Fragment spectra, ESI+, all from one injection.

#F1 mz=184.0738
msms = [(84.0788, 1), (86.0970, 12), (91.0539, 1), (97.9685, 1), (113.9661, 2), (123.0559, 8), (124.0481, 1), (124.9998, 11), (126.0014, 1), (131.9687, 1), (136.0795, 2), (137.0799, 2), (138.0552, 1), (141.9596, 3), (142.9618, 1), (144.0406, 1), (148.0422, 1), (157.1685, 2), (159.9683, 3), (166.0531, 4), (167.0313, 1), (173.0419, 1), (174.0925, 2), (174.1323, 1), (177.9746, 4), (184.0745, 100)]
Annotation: The ion is C5H15NO4P+. tR 0.3 min.

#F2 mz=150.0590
msms = [(102.0567, 5), (103.0614, 2), (104.0528, 34, "C4H10NS+ (CH2O2 lost)"), (105.0197, 3), (106.0465, 2), (107.0168, 2, "C3H7O2S+ (C2H5N lost)"), (119.0158, 2, "C4H7O2S+ (CH5N lost)"), (128.0237, 12), (131.0466, 3), (133.0318, 36, "C5H9O2S+ (NH3 lost)"), (134.0331, 2), (137.0246, 2), (146.9986, 2), (150.0590, 100, "precursor")]
Annotation: Likely Methionine, CSCCC(N)C(=O)O (C5H11NO2S, [M+H]+). Class: Carboxylic acids and derivatives. (p = 0.89). tR 0.4 min.
Candidates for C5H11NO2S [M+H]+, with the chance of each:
Methionine, CSCCC(N)C(=O)O: 89%
something else: 11%

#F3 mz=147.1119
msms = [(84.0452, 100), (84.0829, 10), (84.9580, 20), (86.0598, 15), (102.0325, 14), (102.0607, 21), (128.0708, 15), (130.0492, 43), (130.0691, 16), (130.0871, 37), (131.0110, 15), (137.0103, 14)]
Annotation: Fragments with one fitting formula: 130.0871 C6H12NO2+, 86.0598 C4H8NO+. Formula: undetermined. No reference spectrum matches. tR 0.4 min.

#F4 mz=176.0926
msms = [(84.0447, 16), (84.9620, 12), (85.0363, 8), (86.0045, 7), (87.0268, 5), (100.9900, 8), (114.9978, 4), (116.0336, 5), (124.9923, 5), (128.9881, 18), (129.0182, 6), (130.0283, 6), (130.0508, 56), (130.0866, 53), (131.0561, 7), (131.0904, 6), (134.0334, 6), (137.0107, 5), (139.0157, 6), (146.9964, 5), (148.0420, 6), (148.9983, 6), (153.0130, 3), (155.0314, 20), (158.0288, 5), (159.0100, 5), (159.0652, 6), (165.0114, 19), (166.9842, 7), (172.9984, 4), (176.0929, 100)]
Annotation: Ion C7H14NO4+, likely [M+H]+ of C7H13NO4; structure open. tR 0.4 min.

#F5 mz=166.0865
msms = [(84.9631, 3), (101.0242, 1), (102.9708, 4), (104.1003, 2), (107.0584, 2), (107.1138, 1), (108.0424, 1), (118.9465, 1), (119.0482, 1), (120.0474, 2), (120.0808, 100, "C8H10N+ (CH2O2 lost)"), (120.1158, 1), (121.0851, 11), (123.0462, 2), (125.9685, 2), (131.0546, 2), (136.9510, 1), (142.0344, 2), (143.9960, 5), (147.0216, 2), (149.0632, 3), (150.0207, 1), (150.0480, 2), (150.0656, 2), (154.0369, 2), (162.0107, 3), (166.0875, 97, "precursor")]
Annotation: Ion C9H12NO2+, likely [M+H]+ of C9H11NO2; structure open. This scan alone may not settle the call. (p = 0.90). tR 0.4 min.
Candidates, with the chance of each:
Cinnamic acid, O=C(O)C=Cc1ccccc1 as [M+NH4]+: 17%
Phenylalanine, NC(Cc1ccccc1)C(=O)O as [M+H]+: 6%
something else: 77%

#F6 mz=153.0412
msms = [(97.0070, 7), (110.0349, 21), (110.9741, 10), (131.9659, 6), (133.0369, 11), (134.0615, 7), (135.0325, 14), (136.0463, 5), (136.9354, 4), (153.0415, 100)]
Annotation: Ion C5H5N4O2+, likely [M+H]+ of C5H4N4O2; structure open. tR 0.5 min.

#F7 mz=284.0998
msms = [(95.0809, 4), (116.9740, 3), (133.1051, 7), (135.0330, 4), (138.0166, 3), (152.0108, 4), (152.0389, 14), (152.0587, 100, "C7H8N2O2+•"), (153.0602, 9), (164.9835, 7), (168.1497, 7), (171.0228, 3), (183.9589, 5), (190.9944, 5), (196.9303, 5), (208.9906, 6), (231.0275, 4), (255.0353, 6), (259.0343, 4), (282.0625, 7)]
Annotation: Ion C10H14N5O5+, likely [M+H]+ of C10H13N5O5; structure open. (p = 0.74). tR 0.5 min.

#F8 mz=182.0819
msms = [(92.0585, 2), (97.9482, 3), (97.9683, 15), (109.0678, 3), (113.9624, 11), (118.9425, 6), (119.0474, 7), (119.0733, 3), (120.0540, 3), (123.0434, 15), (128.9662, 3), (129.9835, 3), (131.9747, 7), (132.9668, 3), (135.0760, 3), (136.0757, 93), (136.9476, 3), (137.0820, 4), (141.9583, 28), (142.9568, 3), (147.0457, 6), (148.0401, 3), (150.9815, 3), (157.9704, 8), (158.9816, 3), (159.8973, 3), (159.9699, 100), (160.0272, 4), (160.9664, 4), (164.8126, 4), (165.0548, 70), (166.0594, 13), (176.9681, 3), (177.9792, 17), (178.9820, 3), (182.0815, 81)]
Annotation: The ion is C9H12NO3+. tR 0.6 min.

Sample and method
Organism: Mus musculus
Mass spectrometer: Bruker impact HD (Q-TOF)
Preparation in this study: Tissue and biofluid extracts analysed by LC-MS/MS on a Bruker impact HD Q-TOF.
Study design: Metabolomics of maternal and fetal tissues and biofluids in a mouse maternal immune stimulation (MIA) model at embryonic day 17.5. Dams were injected with saline or poly(I:C), and many organs were sampled to study the fetomaternal metabolome and the microbiome's role.
Time: embryonic day 17.5
Material: fetal intestine
Treatment: poly(I:C) (maternal immune stimulation)
Data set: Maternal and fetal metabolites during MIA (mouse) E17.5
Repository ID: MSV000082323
